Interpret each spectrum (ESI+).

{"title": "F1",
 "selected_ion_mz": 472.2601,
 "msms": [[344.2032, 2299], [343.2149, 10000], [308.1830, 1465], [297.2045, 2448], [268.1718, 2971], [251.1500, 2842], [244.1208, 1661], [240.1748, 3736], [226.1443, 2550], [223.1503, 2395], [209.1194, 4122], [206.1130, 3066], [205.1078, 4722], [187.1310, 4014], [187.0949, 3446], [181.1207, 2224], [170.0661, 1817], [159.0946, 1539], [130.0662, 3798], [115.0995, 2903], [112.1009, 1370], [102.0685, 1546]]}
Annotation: Losses from the precursor: C5H7NO3 to 343.2149. Formula candidates: C20H44NO7P2+ (score 0.12, explains 100%). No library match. Observed at 4.2 min.

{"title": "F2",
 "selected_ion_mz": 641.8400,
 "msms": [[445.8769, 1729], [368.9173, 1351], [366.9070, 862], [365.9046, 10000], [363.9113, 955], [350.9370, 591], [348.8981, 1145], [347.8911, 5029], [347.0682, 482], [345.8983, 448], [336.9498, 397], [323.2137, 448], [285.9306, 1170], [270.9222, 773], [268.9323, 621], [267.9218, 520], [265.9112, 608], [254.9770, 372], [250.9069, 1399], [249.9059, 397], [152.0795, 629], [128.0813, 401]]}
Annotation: Likely inorganic or metal-containing ion. A better scan would help confirm this. Observed at 4.6 min.

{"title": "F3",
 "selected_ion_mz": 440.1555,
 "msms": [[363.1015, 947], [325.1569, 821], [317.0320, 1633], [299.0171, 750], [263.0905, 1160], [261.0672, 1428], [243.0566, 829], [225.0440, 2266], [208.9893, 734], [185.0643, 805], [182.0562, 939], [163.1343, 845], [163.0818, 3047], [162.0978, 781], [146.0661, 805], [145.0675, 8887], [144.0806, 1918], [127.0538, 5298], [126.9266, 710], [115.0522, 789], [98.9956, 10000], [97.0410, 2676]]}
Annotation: Small ions: 97.0410 C4H5N2O+. No confident formula. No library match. Observed at 6.3 min.

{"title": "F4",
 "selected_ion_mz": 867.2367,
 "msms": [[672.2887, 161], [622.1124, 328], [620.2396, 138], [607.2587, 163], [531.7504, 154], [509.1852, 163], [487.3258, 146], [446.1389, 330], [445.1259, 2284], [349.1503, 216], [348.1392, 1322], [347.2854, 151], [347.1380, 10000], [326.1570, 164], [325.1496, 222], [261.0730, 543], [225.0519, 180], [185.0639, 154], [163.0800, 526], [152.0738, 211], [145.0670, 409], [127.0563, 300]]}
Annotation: Ion formula probably C40H44NaO20+. Observed at 6.3 min.
Annotated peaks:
  347.1380 = C24H20NaO+

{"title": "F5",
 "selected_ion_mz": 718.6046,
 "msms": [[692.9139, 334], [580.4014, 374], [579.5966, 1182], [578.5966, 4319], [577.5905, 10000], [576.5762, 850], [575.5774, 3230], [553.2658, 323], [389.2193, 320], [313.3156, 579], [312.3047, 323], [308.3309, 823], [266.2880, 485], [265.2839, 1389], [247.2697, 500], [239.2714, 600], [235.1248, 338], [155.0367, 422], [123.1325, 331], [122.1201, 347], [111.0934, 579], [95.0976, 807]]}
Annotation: Losses from the precursor: C2H8NO4P to 577.5905. Small ions: 111.0934 C6H11N2+. No confident formula. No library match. Observed at 10.9 min.

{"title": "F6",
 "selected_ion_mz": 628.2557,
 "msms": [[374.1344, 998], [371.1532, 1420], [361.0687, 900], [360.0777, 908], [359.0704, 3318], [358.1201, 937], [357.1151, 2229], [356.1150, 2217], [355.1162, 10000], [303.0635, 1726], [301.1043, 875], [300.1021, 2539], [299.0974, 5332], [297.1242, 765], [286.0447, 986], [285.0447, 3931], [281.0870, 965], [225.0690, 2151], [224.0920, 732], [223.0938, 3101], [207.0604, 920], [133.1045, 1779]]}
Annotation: Formula candidates: C31H43NNaO9S+ (score 0.09, explains 100%). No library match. Observed at 12.4 min.

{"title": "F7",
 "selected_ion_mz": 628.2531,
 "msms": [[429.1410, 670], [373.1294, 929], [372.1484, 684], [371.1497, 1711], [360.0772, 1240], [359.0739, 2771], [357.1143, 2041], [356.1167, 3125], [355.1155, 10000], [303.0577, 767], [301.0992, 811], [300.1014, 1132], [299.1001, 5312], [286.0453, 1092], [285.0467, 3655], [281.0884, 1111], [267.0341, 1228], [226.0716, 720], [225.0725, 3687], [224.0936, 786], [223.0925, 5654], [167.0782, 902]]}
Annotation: Likely siloxane background ion. A better scan would help confirm this. Observed at 12.4 min.

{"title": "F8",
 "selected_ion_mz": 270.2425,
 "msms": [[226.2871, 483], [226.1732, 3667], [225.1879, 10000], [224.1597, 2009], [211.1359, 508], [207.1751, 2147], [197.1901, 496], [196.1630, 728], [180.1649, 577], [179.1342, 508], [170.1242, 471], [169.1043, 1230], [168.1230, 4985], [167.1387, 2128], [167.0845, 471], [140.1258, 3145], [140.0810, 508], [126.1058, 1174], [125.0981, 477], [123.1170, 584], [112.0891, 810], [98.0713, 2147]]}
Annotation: Ion formula probably C16H32NO2+. A better scan would help confirm this. Some main peaks are unassigned, so the spectrum may be mixed. Observed at 13.1 min.

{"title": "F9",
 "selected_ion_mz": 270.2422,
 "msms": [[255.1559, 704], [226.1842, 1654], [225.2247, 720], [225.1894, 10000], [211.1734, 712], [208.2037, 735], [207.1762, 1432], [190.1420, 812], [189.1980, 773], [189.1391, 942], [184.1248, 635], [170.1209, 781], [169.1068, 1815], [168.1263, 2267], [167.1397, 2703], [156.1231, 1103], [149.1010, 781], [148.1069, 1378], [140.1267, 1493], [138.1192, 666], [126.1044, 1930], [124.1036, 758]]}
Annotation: Ion formula probably C16H32NO2+. Some main peaks are unassigned, so the spectrum may be mixed. Observed at 14.3 min.

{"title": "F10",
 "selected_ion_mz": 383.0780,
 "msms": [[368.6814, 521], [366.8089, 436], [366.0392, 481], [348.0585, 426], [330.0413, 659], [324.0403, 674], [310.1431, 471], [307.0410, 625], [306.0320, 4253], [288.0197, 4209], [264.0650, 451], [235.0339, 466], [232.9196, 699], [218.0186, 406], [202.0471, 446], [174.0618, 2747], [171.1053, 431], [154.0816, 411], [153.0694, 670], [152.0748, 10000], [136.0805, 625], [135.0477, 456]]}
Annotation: Formula candidates: C18H15ClF3N2O2+ (score 0.32, explains 86%); C17H15F3N2O3P+ (score 0.14, explains 86%). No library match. Observed at 16.2 min.

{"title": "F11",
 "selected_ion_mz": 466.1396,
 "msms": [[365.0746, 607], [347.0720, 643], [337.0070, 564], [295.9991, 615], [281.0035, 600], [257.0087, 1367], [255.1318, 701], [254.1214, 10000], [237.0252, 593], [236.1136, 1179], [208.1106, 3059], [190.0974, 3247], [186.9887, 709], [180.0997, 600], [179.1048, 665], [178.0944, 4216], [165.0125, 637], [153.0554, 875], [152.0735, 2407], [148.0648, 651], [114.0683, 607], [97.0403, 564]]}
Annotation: Small ions: 97.0403 C4H5N2O+. Formula candidates: C19H24N5O7S+ (score 0.08, explains 100%). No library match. Observed at 16.7 min.

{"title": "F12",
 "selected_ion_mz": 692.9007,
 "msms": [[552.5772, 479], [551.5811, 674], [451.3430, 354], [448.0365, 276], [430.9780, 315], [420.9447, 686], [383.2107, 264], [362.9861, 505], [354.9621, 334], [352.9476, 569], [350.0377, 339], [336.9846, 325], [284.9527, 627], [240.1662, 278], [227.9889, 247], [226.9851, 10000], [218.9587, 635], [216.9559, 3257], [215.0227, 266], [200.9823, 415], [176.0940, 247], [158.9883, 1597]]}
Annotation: Likely inorganic or metal-containing ion. A better scan would help confirm this. Observed at 20.3 min.

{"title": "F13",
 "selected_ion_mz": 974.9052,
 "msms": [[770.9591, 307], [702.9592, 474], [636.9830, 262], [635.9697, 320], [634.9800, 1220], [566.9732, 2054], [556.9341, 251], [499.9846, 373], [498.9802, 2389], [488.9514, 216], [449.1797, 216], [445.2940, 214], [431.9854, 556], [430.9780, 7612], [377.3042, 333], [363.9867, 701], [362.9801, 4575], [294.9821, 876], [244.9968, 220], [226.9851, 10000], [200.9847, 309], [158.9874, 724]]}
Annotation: Ion formula probably C62H120NO6+. A better scan would help confirm this. Some main peaks are unassigned, so the spectrum may be mixed. Observed at 20.3 min.

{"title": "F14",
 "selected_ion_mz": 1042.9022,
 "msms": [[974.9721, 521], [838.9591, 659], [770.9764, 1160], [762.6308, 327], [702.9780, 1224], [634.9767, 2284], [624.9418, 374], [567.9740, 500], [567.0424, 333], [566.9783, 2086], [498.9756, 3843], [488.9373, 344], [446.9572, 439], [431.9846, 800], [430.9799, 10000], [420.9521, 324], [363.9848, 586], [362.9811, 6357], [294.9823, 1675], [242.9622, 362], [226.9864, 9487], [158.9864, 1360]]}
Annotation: Ion formula probably C63H121NNaO8+. Another ion of the same compound would help confirm this. Some main peaks are unassigned, so the spectrum may be mixed. Observed at 20.3 min.

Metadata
Source given for the study: Colostethus panamansis
MS platform: maXis
Medium: R2A broth
Setting: dorsal skin
Extract: ethyl acetate
Project: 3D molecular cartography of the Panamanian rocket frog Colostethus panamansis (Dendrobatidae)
